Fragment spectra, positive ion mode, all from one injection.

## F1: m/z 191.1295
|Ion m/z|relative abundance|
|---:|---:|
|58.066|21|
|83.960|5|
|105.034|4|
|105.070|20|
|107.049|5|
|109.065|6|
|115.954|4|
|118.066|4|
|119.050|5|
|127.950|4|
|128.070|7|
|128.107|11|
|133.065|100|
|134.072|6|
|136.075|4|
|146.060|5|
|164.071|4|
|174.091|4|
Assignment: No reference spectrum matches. No formula scored well. Fragments with one fitting formula: 128.107 C7H14NO+, 58.066 C3H8N+. Observed at 563 s.

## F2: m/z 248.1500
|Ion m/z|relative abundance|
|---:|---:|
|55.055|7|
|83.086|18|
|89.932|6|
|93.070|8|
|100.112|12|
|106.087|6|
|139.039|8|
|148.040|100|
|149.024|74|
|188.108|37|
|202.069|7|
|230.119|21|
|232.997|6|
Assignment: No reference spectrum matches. No formula scored well. Fragments with one fitting formula: 106.087 C4H12NO2+, 100.112 C6H14N+, 83.086 C6H11+, 55.055 C4H7+. Observed at 680 s.

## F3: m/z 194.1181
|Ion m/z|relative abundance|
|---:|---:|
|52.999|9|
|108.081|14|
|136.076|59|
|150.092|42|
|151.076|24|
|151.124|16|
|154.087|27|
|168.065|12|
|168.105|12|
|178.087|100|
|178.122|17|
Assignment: C11H16NO2+; most likely C11H15NO2 as [M+H]+. No structure assigned. Confidence 0.80. Observed at 532 s.

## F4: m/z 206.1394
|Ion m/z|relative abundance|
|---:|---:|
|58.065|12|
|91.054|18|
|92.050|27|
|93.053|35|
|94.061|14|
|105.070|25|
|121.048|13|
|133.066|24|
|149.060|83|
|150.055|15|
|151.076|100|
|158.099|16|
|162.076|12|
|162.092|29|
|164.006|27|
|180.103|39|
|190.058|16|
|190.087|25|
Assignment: Best ion formula, uncertain: C9H20NO4+. This ion alone may not settle the call. Some main peaks are unassigned, so the spectrum may be mixed. Observed at 455 s.

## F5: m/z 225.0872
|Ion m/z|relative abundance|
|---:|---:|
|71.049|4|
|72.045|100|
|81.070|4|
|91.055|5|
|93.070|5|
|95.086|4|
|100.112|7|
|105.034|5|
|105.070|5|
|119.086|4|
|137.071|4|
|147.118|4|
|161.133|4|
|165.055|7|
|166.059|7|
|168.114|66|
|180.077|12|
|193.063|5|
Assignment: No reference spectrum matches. No formula scored well. Fragments with one fitting formula: 105.070 C8H9+, 72.045 C3H6NO+. Observed at 736 s.

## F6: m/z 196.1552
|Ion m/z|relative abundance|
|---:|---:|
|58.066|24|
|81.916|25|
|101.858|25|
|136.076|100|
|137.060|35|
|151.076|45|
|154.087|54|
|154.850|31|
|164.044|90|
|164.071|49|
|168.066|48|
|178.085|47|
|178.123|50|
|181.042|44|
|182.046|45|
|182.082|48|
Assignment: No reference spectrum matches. No formula scored well. Observed at 633 s.

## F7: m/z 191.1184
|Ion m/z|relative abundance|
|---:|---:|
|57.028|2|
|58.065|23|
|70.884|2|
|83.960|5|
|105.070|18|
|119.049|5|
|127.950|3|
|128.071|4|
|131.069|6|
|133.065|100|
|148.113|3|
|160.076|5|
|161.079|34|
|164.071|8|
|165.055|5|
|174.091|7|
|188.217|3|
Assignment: C11H15N2O+; most likely C11H14N2O as [M+H]+. No structure assigned. Confidence 0.84. Observed at 572 s.

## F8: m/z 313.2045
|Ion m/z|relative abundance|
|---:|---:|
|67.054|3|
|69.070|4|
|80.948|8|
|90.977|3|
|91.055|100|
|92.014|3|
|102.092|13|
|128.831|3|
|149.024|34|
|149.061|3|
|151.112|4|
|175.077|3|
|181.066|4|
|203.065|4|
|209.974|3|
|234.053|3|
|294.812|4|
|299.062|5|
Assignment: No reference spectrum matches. No formula scored well. Fragments with one fitting formula: 102.092 C5H12NO+, 91.055 C7H7+. Observed at 734 s.

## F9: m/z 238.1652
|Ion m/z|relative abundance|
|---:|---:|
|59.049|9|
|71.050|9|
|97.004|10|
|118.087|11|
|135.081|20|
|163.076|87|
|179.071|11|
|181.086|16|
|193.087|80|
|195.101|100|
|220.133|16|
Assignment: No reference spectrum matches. No formula scored well. Fragments with one fitting formula: 118.087 C5H12NO2+, 59.049 C3H7O+. Observed at 723 s.

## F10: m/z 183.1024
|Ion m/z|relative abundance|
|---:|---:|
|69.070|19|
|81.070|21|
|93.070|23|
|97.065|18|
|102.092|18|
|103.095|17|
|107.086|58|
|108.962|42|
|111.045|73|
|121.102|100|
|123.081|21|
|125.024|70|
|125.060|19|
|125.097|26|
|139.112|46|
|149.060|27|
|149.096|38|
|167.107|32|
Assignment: C10H15O3+; most likely C10H14O3 as [M+H]+. No structure assigned. Confidence 0.78. Observed at 621 s.

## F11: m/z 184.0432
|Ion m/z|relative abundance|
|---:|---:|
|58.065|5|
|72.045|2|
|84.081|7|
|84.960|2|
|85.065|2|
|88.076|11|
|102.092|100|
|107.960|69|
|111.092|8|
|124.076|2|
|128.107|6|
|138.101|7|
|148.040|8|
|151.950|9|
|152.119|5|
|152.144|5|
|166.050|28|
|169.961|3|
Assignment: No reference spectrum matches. No formula scored well. Observed at 615 s.

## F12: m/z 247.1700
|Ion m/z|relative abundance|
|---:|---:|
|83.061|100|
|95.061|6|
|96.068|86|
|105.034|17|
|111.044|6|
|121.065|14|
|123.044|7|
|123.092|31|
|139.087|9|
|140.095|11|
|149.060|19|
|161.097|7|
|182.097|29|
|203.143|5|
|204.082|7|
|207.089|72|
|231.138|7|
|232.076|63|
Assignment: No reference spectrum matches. No formula scored well. Fragments with one fitting formula: 123.044 C7H7O2+, 121.065 C8H9O+, 111.044 C6H7O2+, 83.061 C4H7N2+. Observed at 788 s.

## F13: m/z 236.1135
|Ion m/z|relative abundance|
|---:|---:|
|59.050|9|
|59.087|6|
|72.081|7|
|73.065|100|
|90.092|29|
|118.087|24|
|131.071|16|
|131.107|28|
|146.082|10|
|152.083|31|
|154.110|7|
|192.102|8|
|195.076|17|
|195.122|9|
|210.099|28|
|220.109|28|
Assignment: Fragments: 131.107 C7H15O2+, 118.087 C5H12NO2+, 90.092 C4H12NO+, 73.065 C4H9O+. Best ion formula, uncertain: C9H18NO6+. Confidence 0.79. Observed at 497 s.

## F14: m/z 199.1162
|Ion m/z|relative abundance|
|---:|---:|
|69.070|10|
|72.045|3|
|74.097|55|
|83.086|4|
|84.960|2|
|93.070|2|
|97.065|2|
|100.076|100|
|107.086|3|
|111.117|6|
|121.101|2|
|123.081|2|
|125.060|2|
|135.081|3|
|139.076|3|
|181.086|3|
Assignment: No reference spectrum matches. No formula scored well. Fragments with one fitting formula: 111.117 C8H15+, 100.076 C5H10NO+, 74.097 C4H12N+, 69.070 C5H9+. Observed at 394 s.

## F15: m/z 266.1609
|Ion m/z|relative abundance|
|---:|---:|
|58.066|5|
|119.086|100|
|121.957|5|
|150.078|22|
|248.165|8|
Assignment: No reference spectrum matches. Candidate ion formulas, none certain: C11H24NO6+, score 0.20. Fragments with one fitting formula: 150.078 C6H8N5+. Observed at 591 s.

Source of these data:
MS platform: Q Exactive
Preparation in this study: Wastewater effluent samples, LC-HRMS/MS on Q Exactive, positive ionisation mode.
Material: wastewater effluent
Method: positive mode LC-MS/MS Q Exactive
Data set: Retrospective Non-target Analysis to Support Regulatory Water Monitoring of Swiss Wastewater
Tags: wastewater, wastewater effluent
